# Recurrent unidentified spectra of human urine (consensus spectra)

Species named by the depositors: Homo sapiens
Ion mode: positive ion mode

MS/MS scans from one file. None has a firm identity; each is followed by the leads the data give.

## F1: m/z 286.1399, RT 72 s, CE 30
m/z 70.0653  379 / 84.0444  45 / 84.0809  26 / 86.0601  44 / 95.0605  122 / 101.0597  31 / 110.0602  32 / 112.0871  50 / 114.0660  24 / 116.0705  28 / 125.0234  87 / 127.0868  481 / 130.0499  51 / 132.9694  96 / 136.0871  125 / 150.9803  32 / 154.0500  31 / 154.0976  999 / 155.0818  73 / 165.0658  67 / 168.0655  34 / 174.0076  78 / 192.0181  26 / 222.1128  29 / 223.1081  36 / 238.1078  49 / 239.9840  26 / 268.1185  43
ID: Ion C12H20N3O5+, likely [M+H]+ of C12H19N3O5; structure open. Confidence 0.74.
Fragment ions: 70.0653 = C4H8N+; 84.0444 = C4H6NO+; 86.0601 = C4H8NO+; 95.0605 = C5H7N2+; 112.0871 = C5H10N3+; 125.0234 = C6H5O3+; 127.0868 = C6H11N2O+; 130.0499 = C5H8NO3+; 136.0871 = C7H10N3+; 154.0976 = C7H12N3O+; 155.0818 = C7H11N2O2+; 165.0658 = C8H9N2O2+
Ranked candidates for C12H19N3O5 [M+H]+: CC(=O)NCCc1cn(C2OC(CO)C(O)C2O)cn1 (in silico): 17%; something else: 83%

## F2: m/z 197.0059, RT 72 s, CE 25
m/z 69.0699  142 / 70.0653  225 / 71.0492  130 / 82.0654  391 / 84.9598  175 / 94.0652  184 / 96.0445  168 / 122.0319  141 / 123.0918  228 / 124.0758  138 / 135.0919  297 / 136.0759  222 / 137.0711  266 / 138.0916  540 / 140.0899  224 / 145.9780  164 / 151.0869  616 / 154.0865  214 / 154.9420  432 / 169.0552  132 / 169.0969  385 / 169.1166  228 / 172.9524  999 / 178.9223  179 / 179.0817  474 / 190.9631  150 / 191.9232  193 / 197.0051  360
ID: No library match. No formula scored well.

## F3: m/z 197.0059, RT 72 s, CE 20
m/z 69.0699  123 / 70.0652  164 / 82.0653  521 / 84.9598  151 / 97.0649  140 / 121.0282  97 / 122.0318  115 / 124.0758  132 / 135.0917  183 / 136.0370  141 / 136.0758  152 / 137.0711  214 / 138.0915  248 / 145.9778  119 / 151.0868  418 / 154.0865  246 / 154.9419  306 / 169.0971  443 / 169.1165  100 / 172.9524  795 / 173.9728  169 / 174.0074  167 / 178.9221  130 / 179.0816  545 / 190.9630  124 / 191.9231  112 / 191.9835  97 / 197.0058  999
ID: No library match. No formula scored well. Small ions: 121.0282 C7H5O2+.

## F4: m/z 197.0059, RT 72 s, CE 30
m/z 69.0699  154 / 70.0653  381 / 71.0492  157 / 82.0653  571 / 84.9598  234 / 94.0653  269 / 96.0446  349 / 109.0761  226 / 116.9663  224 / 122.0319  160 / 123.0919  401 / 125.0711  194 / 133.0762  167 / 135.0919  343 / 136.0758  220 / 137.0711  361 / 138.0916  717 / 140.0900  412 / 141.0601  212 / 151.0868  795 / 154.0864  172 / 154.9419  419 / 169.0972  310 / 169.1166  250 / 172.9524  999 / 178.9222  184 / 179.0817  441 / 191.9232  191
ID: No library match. No formula scored well.

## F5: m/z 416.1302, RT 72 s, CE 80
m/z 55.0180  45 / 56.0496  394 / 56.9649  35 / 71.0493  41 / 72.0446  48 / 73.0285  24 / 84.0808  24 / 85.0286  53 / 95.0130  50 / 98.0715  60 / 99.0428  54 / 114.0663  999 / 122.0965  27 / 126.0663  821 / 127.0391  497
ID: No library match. Ranked ion formulas (unconfirmed): C16H22N3O10+, score 0.85. Top candidate: [M+H]+ of C16H21N3O10. If C16H22N3O10+: peaks explained: 127.0391 C6H7O3+, 126.0663 C5H8N3O+, 114.0663 C4H8N3O+, 98.0715 C4H8N3+, 95.0130 C5H3O2+, 85.0286 C4H5O2+, 72.0446 C3H6NO+, 71.0493 C4H7O+, 56.0496 C3H6N+, 55.0180 C3H3O+.

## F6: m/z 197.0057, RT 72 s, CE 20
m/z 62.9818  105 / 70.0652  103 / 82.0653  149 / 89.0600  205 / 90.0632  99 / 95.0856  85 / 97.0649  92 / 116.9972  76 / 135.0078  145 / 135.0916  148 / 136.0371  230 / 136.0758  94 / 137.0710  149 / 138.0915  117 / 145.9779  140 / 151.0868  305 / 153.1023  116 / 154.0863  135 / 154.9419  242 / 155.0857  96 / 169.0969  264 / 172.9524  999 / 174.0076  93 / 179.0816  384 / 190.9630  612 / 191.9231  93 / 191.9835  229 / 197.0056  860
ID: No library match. No formula scored well.

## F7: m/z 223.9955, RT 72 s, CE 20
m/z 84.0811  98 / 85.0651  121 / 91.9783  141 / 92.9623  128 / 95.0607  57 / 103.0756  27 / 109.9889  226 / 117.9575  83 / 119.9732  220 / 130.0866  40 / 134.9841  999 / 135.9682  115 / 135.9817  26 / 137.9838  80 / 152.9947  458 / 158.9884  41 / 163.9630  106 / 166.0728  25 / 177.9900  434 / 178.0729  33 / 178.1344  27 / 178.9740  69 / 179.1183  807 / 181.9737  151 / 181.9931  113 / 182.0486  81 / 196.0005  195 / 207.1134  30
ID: Reads as inorganic or metal-containing ion. Confidence 0.80.

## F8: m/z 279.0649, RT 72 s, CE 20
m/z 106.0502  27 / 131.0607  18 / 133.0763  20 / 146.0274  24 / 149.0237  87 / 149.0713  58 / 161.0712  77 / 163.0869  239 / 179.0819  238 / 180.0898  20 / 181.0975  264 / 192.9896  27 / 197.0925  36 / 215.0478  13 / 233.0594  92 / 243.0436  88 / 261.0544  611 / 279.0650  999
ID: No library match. Ranked ion formulas (unconfirmed): C9H15N2O6S+, score 0.88. Top candidate: [M+H]+ of C9H14N2O6S. If C9H15N2O6S+: main product ions: 261.0544 C9H13N2O5S+, 243.0436 C9H11N2O4S+, 233.0594 C8H13N2O4S+, 197.0925 C9H13N2O3+, 181.0975 C9H13N2O2+, 179.0819 C9H11N2O2+, 149.0713 C8H9N2O+, 149.0237 C8H5O3+, 106.0502 C3H8NO3+. Precursor loses H2O to 261.0544, 2 H2O to 243.0436, CH2O2 to 233.0594.

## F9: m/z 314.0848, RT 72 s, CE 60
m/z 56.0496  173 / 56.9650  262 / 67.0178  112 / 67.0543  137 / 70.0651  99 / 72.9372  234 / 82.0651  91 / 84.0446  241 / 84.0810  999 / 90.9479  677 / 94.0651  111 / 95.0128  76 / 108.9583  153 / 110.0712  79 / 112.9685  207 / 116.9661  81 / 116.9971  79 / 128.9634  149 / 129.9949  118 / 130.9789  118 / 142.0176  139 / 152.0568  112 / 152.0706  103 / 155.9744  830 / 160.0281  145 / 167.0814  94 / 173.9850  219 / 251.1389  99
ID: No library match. No formula scored well. Small ions: 167.0814 C8H11N2O2+, 152.0706 C8H10NO2+, 110.0712 C5H8N3+, 95.0128 C5H3O2+, 94.0651 C6H8N+, 84.0810 C5H10N+, 84.0446 C4H6NO+, 82.0651 C5H8N+, 70.0651 C4H8N+, 67.0543 C5H7+, 67.0178 C4H3O+, 56.0496 C3H6N+. Commonly read as 84.0810 (lysine or pipecolate immonium), 84.0446 (glutamate or glutamine fragment), though other structures fit.

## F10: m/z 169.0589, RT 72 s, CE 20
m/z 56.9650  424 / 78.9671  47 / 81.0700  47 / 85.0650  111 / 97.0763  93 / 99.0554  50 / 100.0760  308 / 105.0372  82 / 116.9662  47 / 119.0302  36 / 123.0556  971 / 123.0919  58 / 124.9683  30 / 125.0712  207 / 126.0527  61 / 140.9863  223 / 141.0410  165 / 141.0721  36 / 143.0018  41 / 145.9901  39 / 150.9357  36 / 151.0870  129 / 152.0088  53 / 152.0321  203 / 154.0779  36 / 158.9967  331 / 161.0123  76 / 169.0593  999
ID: Composition C5H10N2NaO3+; not identified further. This ion alone may not settle the call.

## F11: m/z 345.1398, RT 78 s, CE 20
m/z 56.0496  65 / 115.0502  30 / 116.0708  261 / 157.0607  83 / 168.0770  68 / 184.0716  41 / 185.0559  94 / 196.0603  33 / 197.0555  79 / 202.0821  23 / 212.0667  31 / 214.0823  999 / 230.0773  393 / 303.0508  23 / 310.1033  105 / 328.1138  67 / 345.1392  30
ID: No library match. No formula scored well. Precursor loses H2O + NH3 to 310.1033. Small ions: 168.0770 C7H10N3O2+, 157.0607 C6H9N2O3+, 116.0708 C5H10NO2+, 56.0496 C3H6N+.

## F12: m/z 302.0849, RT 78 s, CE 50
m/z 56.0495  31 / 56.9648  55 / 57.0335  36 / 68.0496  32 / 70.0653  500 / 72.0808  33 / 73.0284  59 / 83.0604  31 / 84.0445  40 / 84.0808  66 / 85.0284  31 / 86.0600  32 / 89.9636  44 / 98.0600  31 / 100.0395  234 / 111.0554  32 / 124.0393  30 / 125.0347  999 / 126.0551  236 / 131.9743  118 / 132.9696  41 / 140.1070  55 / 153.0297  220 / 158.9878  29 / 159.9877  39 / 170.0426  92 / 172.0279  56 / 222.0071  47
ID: Composition C10H17NNaO8+; not identified further. This scan alone may not settle the call.

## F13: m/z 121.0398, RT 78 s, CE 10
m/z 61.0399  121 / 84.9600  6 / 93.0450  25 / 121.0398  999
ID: Ion C6H5N2O+, likely [M+H]+ of C6H4N2O; structure open.

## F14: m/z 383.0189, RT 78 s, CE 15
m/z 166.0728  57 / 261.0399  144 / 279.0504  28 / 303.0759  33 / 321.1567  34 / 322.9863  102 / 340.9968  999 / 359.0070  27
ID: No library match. Ranked ion formulas (unconfirmed): C14H11N2O9S+, score 0.49. Small ions: 166.0728 C6H8N5O+.

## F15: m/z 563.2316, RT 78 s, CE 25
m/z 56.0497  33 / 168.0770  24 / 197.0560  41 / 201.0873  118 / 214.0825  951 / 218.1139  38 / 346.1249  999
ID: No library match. No formula scored well.

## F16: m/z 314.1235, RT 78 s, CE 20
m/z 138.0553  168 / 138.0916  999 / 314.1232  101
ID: Best ion formula, uncertain: C14H20NO7+. Confidence 0.87.
Fragment ions: 138.0553 = C7H8NO2+; 138.0916 = C8H12NO+; 314.1232 = C14H20NO7+ (precursor)
Ranked candidates for C14H19NO7 [M+H]+: CN(C)c1ccc(OC2OC(C(=O)O)C(O)C(O)C2O)cc1: 10%; something else: 90%

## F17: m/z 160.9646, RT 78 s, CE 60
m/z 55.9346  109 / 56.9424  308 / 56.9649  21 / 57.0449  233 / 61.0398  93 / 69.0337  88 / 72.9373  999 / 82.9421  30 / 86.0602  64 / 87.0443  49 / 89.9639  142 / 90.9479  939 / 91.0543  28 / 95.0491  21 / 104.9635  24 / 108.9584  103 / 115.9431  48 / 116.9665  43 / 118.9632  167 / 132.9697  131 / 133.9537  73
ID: Reads as inorganic or metal-containing ion. Confidence 0.80.

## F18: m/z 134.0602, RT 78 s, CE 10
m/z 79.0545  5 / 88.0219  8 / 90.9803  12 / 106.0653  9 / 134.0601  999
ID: Ion C8H8NO+, likely [M+H]+ of C8H7NO; structure open.

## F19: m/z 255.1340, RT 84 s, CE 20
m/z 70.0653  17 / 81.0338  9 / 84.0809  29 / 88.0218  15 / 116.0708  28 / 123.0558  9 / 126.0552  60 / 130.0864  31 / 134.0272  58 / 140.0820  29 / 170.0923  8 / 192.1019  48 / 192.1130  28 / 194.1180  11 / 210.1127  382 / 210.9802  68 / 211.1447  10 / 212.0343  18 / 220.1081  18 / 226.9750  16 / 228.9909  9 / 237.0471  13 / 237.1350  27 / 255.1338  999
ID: Best ion formula, uncertain: C12H19N2O4+. This spectrum alone may not be enough to confirm it. Confidence 0.53.
Fragment ions: 70.0653 = C4H8N+; 84.0809 = C5H10N+; 116.0708 = C5H10NO2+; 126.0552 = C6H8NO2+; 130.0864 = C6H12NO2+; 192.1019 = C11H14NO2+; 210.1127 = C11H16NO3+; 255.1338 = C12H19N2O4+ (precursor)
Ranked candidates for C12H18N2O4 [M+H]+: Pyridosine, Cc1cc(=O)c(O)cn1CCCCC(N)C(=O)O: 11%; Furosine, NC(CCCCNCC(=O)c1ccco1)C(=O)O: 3%; something else: 86%
